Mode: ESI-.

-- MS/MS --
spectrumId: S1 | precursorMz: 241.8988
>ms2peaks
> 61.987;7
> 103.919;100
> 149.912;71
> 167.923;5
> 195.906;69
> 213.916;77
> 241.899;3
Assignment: Reads as inorganic or metal-containing ion. Estimated probability 0.80. RT = 12.8 min CE 30.

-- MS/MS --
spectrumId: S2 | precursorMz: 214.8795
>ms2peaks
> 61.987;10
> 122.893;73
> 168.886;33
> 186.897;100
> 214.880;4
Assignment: Reads as inorganic or metal-containing ion. Estimated probability 0.80. RT = 12.7 min CE 30.

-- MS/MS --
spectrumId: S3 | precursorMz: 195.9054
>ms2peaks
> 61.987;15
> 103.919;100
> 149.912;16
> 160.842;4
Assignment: Reads as inorganic or metal-containing ion. Estimated probability 0.80. RT = 12.7 min CE 30.

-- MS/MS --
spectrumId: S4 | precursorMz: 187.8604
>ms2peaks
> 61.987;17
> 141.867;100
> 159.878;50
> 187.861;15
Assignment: Reads as inorganic or metal-containing ion. Estimated probability 0.80. RT = 12.7 min CE 30.

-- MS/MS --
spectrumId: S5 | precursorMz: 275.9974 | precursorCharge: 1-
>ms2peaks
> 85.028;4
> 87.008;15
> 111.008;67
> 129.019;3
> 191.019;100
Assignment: Small ions: 111.008 C5H3O3-, 87.008 C3H3O3-. RT = 12.7 min CE 30.

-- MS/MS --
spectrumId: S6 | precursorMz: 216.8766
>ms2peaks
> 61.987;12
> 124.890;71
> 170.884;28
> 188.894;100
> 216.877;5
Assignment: Reads as inorganic or metal-containing ion. Estimated probability 0.80. RT = 12.7 min CE 30.

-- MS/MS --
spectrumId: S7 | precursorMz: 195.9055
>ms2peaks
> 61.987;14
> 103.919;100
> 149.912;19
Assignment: Reads as inorganic or metal-containing ion. Estimated probability 0.80. RT = 12.7 min CE 30.

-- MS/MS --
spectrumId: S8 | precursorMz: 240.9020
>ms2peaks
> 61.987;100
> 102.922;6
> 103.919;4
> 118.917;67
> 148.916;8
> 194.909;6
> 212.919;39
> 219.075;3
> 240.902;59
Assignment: Reads as inorganic or metal-containing ion. Estimated probability 0.80. RT = 12.7 min CE 30.

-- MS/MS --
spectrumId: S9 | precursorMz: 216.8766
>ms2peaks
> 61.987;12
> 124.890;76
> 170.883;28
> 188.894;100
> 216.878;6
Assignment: Reads as inorganic or metal-containing ion. Estimated probability 0.80. RT = 12.8 min CE 30.

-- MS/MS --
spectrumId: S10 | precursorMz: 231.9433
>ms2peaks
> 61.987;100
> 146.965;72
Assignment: Reads as inorganic or metal-containing ion. Estimated probability 0.80. RT = 12.7 min CE 30.

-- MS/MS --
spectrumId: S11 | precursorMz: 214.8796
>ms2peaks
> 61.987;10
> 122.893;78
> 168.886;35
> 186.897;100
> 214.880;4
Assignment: Reads as inorganic or metal-containing ion. Estimated probability 0.80. RT = 12.7 min CE 30.

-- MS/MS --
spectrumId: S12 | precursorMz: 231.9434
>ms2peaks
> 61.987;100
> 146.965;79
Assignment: Reads as inorganic or metal-containing ion. Estimated probability 0.80. RT = 12.7 min CE 30.

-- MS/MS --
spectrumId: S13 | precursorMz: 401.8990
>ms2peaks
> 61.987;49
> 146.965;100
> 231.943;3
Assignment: Probably not a sample metabolite as such: salt cluster ion, N5O15Na4-. Estimated probability 0.97. RT = 12.7 min CE 30.

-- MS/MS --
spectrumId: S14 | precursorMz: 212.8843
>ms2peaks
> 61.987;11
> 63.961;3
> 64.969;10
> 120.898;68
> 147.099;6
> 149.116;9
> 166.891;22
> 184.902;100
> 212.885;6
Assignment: Reads as inorganic or metal-containing ion. Estimated probability 0.80. RT = 12.7 min CE 30.

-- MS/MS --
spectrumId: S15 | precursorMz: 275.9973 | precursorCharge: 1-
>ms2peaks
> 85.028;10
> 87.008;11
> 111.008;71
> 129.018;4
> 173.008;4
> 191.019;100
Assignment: Small ions: 111.008 C5H3O3-, 87.008 C3H3O3-. RT = 12.7 min CE 30.

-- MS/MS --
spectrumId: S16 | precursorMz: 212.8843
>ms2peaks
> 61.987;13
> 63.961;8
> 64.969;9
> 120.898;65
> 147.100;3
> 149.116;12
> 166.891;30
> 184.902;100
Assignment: Reads as inorganic or metal-containing ion. Estimated probability 0.80. RT = 12.7 min CE 30.

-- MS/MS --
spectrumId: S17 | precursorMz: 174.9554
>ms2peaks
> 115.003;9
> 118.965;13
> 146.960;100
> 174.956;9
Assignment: Reads as inorganic or metal-containing ion. Estimated probability 0.80. RT = 12.7 min CE 30.

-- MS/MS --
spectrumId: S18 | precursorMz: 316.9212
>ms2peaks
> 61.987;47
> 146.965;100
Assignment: Probably not a sample metabolite as such: salt cluster ion, N4O12Na3-. Estimated probability 0.89. RT = 12.7 min CE 30.

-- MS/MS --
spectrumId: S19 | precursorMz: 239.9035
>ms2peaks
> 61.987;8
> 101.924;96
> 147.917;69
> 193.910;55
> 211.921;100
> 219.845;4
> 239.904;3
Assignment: Reads as inorganic or metal-containing ion. Estimated probability 0.80. RT = 12.7 min CE 30.

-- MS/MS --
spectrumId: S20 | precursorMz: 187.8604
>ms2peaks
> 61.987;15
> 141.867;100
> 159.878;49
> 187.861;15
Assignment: Reads as inorganic or metal-containing ion. Estimated probability 0.80. RT = 12.7 min CE 30.

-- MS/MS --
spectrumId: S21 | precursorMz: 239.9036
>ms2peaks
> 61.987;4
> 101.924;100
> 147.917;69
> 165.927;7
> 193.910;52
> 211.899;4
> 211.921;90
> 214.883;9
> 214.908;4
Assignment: Reads as inorganic or metal-containing ion. Estimated probability 0.80. RT = 12.7 min CE 30.

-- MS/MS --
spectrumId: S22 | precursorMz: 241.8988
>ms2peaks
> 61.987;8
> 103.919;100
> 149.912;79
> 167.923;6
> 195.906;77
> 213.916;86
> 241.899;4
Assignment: Reads as inorganic or metal-containing ion. Estimated probability 0.80. RT = 12.7 min CE 30.

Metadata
Organism: Arabidopsis thaliana
MS platform: Thermo Q Exactive HF hybrid Orbitrap
Preparation in this study: Lyophilized tissue extracted with methanol/MTBE/water; lipids on CSH C18 positive mode, polar metabolites on BEH amide HILIC in positive and negative mode, Thermo Q Exactive HF.
Method: HILIC amide, negative mode
Material: plant tissue
Title: Arabidopsis Nit1 knockout metabolomics
